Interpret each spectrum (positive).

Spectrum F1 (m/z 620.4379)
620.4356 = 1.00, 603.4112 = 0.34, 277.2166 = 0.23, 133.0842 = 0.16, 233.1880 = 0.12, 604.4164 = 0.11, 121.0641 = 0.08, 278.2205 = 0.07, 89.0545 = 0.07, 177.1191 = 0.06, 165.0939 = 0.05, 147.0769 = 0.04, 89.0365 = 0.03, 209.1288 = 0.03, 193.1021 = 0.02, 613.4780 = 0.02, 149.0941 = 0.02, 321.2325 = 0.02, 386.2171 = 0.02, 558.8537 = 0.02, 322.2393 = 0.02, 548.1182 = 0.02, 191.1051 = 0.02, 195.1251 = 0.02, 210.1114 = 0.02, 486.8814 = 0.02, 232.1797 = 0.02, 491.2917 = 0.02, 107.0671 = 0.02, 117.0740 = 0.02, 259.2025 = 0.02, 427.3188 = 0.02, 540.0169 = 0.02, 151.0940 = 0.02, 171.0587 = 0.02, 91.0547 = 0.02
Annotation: [M+NH4]+ of C32H58O10; best candidate, uncertain: Igepal CA, CC(C)(C)CC(C)(C)c1ccc(OCCOCCOCCOCCOCCOCCOCCOCCOCCO)cc1. Likely class: Benzene and substituted derivatives. It comes off at 493 s.
Structure candidates for C32H58O10 [M+NH4]+, most likely first: Igepal CA, CC(C)(C)CC(C)(C)c1ccc(OCCOCCOCCOCCOCCOCCOCCOCCOCCO)cc1: 55%; CCCCCCCCc1ccc(OCCOCCOCCOCCOCCOCCOCCOCCOCCO)cc1: 13%; other: 32%
Peak formulas, by exact mass: 91.0547 C7H7+; 149.0941 C10H13O+; 191.1051 C12H15O2+; 193.1021 C15H13+; 210.1114 C11H16NO3+; 259.2025 C18H27O+; 277.2166 C18H29O2+; 322.2393 C19H32NO3+; 603.4112 C32H59O10+; 620.4356 C32H62NO10+ (precursor)

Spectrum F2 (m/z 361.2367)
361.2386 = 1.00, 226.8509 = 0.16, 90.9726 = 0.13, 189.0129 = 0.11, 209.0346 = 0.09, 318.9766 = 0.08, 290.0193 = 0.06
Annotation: Tentative composition C22H33O4+. This scan alone may not settle the call. It comes off at 494 s.

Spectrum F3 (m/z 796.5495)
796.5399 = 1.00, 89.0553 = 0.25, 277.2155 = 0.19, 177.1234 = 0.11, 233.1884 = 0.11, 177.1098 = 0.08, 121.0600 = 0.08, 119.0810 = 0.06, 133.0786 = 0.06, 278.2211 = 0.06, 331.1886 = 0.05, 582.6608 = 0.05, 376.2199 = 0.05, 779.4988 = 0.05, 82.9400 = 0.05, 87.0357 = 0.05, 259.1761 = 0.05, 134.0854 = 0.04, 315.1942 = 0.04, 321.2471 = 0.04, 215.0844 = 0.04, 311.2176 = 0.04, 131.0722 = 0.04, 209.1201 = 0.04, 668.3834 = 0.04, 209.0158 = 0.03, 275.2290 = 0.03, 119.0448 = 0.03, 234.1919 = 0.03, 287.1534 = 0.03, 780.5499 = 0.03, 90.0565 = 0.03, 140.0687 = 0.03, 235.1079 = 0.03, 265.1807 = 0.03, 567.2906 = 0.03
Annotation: Tentative composition C40H78NO14+. This scan alone may not settle the call. It comes off at 491 s.

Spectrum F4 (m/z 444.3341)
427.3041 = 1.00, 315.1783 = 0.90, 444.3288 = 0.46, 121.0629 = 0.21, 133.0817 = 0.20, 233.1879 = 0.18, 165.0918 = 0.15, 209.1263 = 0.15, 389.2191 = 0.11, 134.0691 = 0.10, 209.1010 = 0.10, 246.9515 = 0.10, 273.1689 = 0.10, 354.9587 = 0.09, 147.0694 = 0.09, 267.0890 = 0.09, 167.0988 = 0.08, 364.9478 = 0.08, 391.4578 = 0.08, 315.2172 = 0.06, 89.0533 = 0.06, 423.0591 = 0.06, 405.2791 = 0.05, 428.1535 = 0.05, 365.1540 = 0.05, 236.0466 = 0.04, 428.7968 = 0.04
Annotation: Likely CC(C)(C)CC(C)(C)c1ccc(OCCOCCOCCOCCOCCO)cc1 (C24H42O6, [M+NH4]+). This scan alone may not settle the call. It comes off at 491 s.
Structure candidates for C24H42O6 [M+NH4]+, most likely first: CC(C)(C)CC(C)(C)c1ccc(OCCOCCOCCOCCOCCO)cc1: 72%; other: 28%
Peak formulas, by exact mass: 209.1010 C8H17O6+; 273.1689 C14H25O5+; 315.1783 C16H27O6+; 315.2172 C17H31O5+; 427.3041 C24H43O6+; 444.3288 C24H46NO6+ (precursor)

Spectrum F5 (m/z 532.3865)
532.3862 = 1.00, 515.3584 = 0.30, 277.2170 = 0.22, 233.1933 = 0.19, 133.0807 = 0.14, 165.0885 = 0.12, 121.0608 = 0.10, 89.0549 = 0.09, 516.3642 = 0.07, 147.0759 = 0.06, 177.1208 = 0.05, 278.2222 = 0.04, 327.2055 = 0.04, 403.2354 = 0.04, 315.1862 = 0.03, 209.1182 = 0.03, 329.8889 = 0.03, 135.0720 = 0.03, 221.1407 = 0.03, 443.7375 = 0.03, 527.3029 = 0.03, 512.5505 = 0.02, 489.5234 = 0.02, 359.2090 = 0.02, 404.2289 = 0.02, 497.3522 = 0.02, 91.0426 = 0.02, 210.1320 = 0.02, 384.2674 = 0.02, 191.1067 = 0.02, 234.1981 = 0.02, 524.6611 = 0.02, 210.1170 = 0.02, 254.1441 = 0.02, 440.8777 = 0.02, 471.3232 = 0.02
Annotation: Ion formula C28H54NO8+; adduct and structure open. This scan alone may not settle the call. It comes off at 487 s.

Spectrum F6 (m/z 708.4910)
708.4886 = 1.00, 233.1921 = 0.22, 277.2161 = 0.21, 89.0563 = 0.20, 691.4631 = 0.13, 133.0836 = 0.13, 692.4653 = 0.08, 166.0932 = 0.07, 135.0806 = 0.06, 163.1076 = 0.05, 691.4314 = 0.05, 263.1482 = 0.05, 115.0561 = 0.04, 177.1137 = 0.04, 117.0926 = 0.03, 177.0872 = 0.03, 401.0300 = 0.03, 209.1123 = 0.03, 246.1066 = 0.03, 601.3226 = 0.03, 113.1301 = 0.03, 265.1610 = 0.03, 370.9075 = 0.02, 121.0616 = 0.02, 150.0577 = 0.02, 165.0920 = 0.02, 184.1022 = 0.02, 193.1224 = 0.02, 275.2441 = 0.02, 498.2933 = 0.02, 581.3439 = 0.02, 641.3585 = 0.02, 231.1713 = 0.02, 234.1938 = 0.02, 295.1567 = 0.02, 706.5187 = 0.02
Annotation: Ion formula C36H70NO12+; adduct and structure open. This scan alone may not settle the call. It comes off at 489 s.

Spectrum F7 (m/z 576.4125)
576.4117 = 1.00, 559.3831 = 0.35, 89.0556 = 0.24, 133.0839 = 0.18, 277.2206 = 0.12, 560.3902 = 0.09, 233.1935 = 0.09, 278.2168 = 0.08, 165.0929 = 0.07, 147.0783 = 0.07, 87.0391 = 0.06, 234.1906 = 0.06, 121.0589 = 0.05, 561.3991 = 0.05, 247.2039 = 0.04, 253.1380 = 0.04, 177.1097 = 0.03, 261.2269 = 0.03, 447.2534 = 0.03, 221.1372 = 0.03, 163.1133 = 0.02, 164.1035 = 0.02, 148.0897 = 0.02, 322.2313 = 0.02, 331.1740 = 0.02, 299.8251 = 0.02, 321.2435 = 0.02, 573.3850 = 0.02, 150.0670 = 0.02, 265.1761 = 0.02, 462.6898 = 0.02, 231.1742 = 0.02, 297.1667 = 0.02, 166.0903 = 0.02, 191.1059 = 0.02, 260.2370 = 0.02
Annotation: Ion formula C30H58NO9+; adduct and structure open. This scan alone may not settle the call. It comes off at 489 s.

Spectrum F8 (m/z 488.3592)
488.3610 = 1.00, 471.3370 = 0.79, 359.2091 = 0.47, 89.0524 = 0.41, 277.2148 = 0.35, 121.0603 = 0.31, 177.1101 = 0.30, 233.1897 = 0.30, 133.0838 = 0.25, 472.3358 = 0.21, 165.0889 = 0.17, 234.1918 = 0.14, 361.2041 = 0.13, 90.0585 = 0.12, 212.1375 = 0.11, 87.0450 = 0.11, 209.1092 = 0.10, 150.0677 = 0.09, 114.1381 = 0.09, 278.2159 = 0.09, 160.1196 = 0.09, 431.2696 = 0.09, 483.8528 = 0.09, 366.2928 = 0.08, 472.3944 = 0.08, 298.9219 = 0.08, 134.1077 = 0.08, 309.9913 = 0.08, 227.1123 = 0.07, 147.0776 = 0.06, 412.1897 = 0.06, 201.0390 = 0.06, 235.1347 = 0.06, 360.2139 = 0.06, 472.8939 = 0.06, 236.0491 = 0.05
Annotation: Ion formula C26H50NO7+; adduct and structure open. This scan alone may not settle the call. It comes off at 489 s.

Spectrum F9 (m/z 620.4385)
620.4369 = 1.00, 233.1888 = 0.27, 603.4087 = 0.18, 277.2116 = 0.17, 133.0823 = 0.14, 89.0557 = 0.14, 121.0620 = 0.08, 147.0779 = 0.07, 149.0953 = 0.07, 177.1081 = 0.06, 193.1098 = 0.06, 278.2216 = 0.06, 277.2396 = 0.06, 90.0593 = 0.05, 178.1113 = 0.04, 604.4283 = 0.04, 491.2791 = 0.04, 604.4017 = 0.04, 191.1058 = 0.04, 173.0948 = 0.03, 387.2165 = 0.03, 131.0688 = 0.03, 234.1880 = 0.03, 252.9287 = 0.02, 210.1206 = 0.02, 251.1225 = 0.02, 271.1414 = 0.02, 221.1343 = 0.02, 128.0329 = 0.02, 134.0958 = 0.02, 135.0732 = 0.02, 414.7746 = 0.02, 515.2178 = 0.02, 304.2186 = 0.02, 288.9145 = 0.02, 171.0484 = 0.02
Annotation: Tentative composition C32H62NO10+. It comes off at 490 s.
Peak formulas, by exact mass: 131.0688 C6H11O3+; 149.0953 C10H13O+; 171.0484 C4H11O7+; 173.0948 C12H13O+; 191.1058 C12H15O2+; 491.2791 C24H43O10+; 603.4087 C32H59O10+; 604.4017 C31H58NO10+; 620.4369 C32H62NO10+ (precursor)

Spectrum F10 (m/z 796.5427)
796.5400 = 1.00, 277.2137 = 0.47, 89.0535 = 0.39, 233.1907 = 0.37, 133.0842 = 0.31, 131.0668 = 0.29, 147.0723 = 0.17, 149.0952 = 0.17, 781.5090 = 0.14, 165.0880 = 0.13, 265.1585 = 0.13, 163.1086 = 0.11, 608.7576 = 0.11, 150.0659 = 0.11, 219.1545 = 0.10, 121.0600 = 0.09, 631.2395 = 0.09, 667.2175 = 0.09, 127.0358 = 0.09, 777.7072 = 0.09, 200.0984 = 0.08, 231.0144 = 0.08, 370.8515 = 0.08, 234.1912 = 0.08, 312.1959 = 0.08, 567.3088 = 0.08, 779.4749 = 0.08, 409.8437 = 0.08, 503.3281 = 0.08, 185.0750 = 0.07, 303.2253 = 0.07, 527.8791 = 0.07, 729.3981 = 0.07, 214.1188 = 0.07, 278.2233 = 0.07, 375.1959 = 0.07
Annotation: Tentative composition C40H78NO14+. This scan alone may not settle the call. It comes off at 492 s.

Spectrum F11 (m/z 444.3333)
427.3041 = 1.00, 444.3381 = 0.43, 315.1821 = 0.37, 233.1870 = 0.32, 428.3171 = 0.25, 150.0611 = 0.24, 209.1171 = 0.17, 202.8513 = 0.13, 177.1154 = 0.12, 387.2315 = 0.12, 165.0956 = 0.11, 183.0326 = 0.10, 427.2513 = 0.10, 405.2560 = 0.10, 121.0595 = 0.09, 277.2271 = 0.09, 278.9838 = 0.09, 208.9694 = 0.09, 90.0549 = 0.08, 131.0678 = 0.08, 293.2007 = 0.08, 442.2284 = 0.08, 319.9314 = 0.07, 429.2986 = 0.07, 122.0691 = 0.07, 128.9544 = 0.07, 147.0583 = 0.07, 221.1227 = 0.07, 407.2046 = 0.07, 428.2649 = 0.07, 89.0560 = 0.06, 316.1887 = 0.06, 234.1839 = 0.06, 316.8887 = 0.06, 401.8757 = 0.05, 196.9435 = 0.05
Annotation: Likely CC(C)(C)CC(C)(C)c1ccc(OCCOCCOCCOCCOCCO)cc1 (C24H42O6, [M+NH4]+). This scan alone may not settle the call. It comes off at 492 s.
Structure candidates for C24H42O6 [M+NH4]+, most likely first: CC(C)(C)CC(C)(C)c1ccc(OCCOCCOCCOCCOCCO)cc1: 72%; other: 28%
Peak formulas, by exact mass: 209.1171 C12H17O3+; 234.1839 C15H24NO+; 315.1821 C16H27O6+; 427.3041 C24H43O6+

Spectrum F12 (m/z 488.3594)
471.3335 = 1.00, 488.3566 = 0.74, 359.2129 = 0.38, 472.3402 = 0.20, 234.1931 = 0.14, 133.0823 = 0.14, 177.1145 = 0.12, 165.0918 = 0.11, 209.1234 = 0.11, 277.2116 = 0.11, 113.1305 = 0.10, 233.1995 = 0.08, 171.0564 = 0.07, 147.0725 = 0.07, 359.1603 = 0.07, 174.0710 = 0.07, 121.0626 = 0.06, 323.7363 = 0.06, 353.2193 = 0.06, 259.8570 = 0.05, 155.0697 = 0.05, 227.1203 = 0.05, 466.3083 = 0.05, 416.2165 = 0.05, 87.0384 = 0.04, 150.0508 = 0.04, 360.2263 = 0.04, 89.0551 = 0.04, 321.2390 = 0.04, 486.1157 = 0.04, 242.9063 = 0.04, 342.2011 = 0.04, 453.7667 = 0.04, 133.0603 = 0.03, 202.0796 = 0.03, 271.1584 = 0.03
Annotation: [M+NH4]+ of C26H46O7; best candidate, uncertain: CC(C)(C)CC(C)(C)c1ccc(OCCOCCOCCOCCOCCOCCO)cc1. This scan alone may not settle the call. It comes off at 488 s.
Structure candidates for C26H46O7 [M+NH4]+, most likely first: CC(C)(C)CC(C)(C)c1ccc(OCCOCCOCCOCCOCCOCCO)cc1: 69%; other: 31%
Peak formulas, by exact mass: 155.0697 C8H11O3+; 471.3335 C26H47O7+; 488.3566 C26H50NO7+ (precursor)

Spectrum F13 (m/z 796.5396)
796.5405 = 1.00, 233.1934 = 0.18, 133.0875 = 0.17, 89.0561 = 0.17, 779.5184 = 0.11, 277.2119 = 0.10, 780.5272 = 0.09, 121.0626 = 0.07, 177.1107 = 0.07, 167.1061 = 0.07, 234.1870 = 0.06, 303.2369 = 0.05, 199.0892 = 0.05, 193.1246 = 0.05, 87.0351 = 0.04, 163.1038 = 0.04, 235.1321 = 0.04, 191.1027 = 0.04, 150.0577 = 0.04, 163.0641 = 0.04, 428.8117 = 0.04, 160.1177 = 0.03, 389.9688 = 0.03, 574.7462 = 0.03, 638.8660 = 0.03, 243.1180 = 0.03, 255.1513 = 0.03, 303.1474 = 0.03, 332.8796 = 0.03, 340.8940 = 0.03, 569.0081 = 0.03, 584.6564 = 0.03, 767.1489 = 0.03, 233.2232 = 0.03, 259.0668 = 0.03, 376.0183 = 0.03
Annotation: Tentative composition C40H78NO14+. This scan alone may not settle the call. It comes off at 490 s.

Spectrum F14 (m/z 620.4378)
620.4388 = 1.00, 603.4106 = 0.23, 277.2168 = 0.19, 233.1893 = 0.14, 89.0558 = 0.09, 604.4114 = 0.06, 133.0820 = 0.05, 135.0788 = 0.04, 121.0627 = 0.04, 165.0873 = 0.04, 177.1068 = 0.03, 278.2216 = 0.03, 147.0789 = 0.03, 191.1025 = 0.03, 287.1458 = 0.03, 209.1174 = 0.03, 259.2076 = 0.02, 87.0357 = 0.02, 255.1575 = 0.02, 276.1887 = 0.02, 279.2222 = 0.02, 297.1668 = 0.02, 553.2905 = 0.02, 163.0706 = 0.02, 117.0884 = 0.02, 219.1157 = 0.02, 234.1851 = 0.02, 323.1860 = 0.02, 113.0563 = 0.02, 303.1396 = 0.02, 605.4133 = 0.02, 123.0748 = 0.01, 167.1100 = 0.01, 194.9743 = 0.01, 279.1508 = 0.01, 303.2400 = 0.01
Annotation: [M+NH4]+ of C32H58O10; best candidate, uncertain: Igepal CA, CC(C)(C)CC(C)(C)c1ccc(OCCOCCOCCOCCOCCOCCOCCOCCOCCO)cc1. It comes off at 491 s.
Structure candidates for C32H58O10 [M+NH4]+, most likely first: Igepal CA, CC(C)(C)CC(C)(C)c1ccc(OCCOCCOCCOCCOCCOCCOCCOCCOCCO)cc1: 55%; CCCCCCCCc1ccc(OCCOCCOCCOCCOCCOCCOCCOCCOCCO)cc1: 13%; other: 32%
Peak formulas, by exact mass: 135.0788 C9H11O+; 147.0789 C10H11O+; 209.1174 C12H17O3+; 219.1157 C17H15+; 234.1851 C15H24NO+; 255.1575 C14H23O4+; 277.2168 C18H29O2+; 287.1458 C14H23O6+; 297.1668 C16H25O5+; 303.1396 C21H19O2+; 323.1860 C18H27O5+; 603.4106 C32H59O10+; 620.4388 C32H62NO10+ (precursor)

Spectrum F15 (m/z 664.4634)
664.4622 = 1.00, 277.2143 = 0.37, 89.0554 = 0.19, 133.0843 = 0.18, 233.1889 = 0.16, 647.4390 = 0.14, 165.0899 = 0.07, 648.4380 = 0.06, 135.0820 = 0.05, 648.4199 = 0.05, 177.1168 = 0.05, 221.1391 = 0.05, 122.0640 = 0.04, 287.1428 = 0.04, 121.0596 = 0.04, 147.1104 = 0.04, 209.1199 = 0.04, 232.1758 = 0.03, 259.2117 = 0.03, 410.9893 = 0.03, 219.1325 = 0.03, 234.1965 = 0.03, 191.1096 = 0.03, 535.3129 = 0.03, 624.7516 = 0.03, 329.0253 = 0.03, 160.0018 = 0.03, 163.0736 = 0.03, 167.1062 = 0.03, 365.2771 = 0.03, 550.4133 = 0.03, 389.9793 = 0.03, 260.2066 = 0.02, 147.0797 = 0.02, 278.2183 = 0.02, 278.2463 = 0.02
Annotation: Tentative composition C34H66NO11+. It comes off at 488 s.
Structure candidates for C34H62O11 [M+NH4]+, most likely first: Oxtoxynol-10, CC(C)(C)CC(C)(C)c1ccc(OCCOCCOCCOCCOCCOCCOCCOCCOCCOCCO)cc1: 15%; CCCCCCCCc1ccc(OCCOCCOCCOCCOCCOCCOCCOCCOCCOCCO)cc1: 8%; CC(C)(C)c1ccc(OCCOCCOCCOCCOCCOCCOCCOCCOCCOCCO)c(C(C)(C)C)c1: 8%; other: 69%
Peak formulas, by exact mass: 147.0797 C10H11O+; 163.0736 C10H11O2+; 167.1062 C10H15O2+; 221.1391 C10H21O5+; 277.2143 C18H29O2+; 278.2463 C18H32NO+; 287.1428 C21H19O+; 535.3129 C26H47O11+; 550.4133 C32H56NO6+; 647.4390 C34H63O11+; 664.4622 C34H66NO11+ (precursor)

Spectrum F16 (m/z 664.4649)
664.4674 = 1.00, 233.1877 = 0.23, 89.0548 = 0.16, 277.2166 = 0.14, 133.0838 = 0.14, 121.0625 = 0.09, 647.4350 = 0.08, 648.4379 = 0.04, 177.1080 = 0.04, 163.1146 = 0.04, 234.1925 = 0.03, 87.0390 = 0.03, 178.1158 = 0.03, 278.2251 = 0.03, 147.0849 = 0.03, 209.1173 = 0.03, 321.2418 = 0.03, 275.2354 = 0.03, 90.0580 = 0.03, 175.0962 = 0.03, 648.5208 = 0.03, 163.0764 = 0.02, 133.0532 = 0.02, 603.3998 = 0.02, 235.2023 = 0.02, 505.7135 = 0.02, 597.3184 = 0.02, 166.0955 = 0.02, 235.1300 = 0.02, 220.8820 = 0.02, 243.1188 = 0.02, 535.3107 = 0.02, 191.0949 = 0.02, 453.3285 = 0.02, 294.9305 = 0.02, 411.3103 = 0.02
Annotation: Tentative composition C34H66NO11+. It comes off at 489 s.

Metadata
Organism: Citrus sinensis
Acquired on: maXis 4G
Material: leaf
Extract: ethanol (100%)
Study: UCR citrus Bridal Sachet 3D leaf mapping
